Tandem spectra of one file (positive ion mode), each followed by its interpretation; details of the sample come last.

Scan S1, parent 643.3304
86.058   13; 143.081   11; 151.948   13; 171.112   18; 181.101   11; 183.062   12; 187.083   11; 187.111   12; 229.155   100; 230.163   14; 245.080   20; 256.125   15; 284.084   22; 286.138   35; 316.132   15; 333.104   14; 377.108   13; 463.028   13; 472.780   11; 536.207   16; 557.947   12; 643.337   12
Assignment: Ion C28H47N6O11+, likely [M+H]+ of C28H46N6O11; structure open. Class: Polypeptides. A better scan would help confirm this. Confidence 0.86. Observed at 202 s.

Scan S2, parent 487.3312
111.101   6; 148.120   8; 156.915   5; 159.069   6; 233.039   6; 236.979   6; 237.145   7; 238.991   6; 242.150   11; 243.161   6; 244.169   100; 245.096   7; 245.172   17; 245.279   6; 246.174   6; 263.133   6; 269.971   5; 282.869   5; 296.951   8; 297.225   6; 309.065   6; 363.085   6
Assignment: Ion formula probably C32H43N2O2+. Confidence 0.50. Observed at 327 s.

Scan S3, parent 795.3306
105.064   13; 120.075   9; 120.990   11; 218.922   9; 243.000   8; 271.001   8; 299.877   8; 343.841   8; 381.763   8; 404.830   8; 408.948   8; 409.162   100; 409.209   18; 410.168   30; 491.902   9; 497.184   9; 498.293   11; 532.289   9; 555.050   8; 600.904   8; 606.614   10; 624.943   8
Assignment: Ion formula probably C44H52NaO12+. This ion alone may not settle the call. Confidence 0.65. Observed at 334 s.

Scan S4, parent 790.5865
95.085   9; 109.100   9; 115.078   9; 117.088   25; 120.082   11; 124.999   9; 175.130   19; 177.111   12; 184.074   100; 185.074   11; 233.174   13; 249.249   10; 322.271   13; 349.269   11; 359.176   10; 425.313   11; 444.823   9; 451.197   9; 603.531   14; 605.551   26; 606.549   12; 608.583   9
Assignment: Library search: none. Formula: undetermined. By mass alone: 120.082 C8H10N+. Observed at 388 s.

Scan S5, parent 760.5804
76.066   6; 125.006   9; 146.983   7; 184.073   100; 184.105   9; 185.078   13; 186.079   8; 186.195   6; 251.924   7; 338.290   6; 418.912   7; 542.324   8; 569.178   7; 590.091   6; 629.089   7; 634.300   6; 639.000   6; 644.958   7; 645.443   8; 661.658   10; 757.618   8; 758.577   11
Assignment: Likely the lipid PC 34:1 (C42H82NO8P, [M+H]+). Confidence 0.74. Observed at 395 s.

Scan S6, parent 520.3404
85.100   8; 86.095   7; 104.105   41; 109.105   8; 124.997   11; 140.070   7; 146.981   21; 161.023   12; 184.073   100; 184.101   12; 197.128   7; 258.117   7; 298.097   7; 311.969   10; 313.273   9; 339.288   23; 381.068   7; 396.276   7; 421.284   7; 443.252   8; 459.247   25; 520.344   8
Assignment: A weak lead: LPC 18:2, C26H50NO7P, [M+H]+. Confidence 0.52. Observed at 398 s.

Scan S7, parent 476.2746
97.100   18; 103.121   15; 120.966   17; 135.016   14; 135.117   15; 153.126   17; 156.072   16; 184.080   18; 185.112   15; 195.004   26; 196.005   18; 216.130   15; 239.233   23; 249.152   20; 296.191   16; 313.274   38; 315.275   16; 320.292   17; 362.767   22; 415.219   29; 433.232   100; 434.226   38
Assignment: A weak lead: LPE 16:0, C21H44NO7P, [M+Na]+. Observed at 401 s.

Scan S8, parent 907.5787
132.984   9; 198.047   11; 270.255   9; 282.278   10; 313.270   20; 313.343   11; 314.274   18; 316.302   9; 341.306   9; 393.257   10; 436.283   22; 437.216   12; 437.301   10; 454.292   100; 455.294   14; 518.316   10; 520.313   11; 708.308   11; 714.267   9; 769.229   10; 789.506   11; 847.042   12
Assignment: Ion formula probably C42H89N2O14P2+. A better scan would help confirm this. Confidence 0.80. Observed at 402 s.

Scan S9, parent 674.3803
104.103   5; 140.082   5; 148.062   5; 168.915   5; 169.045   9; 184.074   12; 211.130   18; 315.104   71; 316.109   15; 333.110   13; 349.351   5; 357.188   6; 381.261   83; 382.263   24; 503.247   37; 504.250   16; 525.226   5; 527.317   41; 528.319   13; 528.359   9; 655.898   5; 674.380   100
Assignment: Ion formula probably C32H58NaO13+. The selected precursor is its M+1 isotope peak. Confidence 0.61. Observed at 414 s.

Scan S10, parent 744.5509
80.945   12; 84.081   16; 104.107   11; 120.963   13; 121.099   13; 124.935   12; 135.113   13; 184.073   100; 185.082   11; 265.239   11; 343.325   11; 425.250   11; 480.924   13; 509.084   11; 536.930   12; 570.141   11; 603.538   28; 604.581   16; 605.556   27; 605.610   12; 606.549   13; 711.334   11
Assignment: Ion formula probably C41H79NO8P+. Observed at 423 s.

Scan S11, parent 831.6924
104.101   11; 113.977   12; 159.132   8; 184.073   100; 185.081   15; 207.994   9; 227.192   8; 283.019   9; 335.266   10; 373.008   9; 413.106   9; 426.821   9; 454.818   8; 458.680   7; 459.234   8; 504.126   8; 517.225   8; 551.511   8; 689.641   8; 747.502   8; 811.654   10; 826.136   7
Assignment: A weak lead: SM 42:0;O4, C47H97N2O8P, [M+H-H2O]+. Confidence 0.57. Observed at 428 s.

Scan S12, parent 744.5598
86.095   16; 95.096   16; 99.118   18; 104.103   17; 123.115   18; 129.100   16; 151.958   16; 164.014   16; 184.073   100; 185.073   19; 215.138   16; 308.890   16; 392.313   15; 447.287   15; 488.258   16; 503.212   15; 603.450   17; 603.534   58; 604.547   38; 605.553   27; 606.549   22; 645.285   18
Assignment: Ion formula probably C41H79NO8P+. A better scan would help confirm this. Confidence 0.70. Observed at 429 s.

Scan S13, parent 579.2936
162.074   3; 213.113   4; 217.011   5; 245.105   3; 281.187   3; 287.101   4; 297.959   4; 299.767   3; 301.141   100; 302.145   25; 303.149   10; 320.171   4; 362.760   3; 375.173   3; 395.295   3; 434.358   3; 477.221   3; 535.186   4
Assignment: Ion formula probably C32H44NaO8+. A better scan would help confirm this. Confidence 0.70. Observed at 440 s.

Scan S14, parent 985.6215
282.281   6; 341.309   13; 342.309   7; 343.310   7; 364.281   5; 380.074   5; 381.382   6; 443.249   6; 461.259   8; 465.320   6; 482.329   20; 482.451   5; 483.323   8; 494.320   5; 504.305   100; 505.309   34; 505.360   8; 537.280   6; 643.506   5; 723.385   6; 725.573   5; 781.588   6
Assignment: Ion formula probably C46H96N2NaO14P2+. A better scan would help confirm this. Confidence 0.69. Observed at 441 s.

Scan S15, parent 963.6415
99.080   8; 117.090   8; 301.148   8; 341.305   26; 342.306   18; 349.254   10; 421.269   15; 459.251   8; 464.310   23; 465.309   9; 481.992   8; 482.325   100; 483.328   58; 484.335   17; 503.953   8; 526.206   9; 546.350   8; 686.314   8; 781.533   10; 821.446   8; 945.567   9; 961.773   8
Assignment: Ion formula probably C46H97N2O14P2+. A better scan would help confirm this. Confidence 0.66. Observed at 442 s.

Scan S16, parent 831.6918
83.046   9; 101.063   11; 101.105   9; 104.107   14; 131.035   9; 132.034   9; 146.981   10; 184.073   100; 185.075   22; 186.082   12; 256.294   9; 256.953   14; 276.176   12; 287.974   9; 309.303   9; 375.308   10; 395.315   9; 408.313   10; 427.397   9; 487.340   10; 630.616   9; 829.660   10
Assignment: Ion formula probably C47H96N2O7P+. Observed at 448 s.

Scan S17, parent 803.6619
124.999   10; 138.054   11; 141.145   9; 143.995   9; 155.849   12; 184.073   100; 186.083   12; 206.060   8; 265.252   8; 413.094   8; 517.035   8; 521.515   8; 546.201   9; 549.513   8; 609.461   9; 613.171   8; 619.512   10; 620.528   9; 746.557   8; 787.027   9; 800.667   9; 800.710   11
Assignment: Ion formula probably C45H92N2O7P+. Observed at 452 s.

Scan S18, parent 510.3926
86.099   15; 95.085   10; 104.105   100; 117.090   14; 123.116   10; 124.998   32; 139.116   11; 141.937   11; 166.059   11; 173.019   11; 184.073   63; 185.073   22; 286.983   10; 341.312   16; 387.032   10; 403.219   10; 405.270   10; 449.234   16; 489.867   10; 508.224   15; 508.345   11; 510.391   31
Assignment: Ion formula C26H57NO6P+; adduct and structure open. Observed at 455 s.

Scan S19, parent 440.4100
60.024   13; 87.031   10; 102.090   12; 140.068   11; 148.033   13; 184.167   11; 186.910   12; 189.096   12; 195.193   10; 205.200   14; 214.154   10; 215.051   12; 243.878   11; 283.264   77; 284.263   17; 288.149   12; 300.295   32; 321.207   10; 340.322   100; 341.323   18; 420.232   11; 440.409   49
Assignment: Ion formula probably C27H54NO3+. Confidence 0.65. Observed at 457 s.

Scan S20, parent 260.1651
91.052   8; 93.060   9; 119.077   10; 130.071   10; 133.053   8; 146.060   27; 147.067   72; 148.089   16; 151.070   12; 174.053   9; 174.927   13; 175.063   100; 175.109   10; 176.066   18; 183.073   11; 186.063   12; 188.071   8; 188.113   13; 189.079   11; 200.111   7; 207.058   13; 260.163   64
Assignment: [M+H]+ of C16H21NO2; best candidate, uncertain: 2-heptyl-3-hydroxy-4(1H)-Quinolone, CCCCCCCc1nc2ccccc2c(O)c1O. Class: Quinolines and derivatives. Confidence 0.54. Observed at 461 s.
Chance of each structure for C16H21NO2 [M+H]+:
- 0.54 2-heptyl-3-hydroxy-4(1H)-Quinolone, CCCCCCCc1nc2ccccc2c(O)c1O
- 0.46 something else

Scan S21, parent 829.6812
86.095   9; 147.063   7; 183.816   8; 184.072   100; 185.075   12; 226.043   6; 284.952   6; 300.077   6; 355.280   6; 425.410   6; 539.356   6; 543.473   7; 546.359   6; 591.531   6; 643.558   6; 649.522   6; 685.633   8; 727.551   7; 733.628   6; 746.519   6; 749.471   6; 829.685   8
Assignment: Ion C47H94N2O7P+, likely [M+H]+ of C47H93N2O7P; structure open. Confidence 0.70. Observed at 464 s.

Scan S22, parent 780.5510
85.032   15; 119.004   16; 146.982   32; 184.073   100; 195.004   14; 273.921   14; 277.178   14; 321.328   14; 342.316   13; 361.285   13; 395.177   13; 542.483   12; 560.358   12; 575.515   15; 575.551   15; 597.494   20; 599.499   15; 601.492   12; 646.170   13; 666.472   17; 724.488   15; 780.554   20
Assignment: A weak lead: PC 36:5, C44H78NO8P, [M+H]+. Confidence 0.57. Observed at 468 s.

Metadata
Organism listed for the study: Homo sapiens
MS platform: maXis
Preparation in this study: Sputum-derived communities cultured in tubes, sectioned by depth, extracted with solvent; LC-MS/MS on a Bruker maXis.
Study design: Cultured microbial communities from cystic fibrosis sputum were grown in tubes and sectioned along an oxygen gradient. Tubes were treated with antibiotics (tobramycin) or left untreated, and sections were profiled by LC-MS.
Material: sputum culture section
Dataset: 3D WinCF Tubes
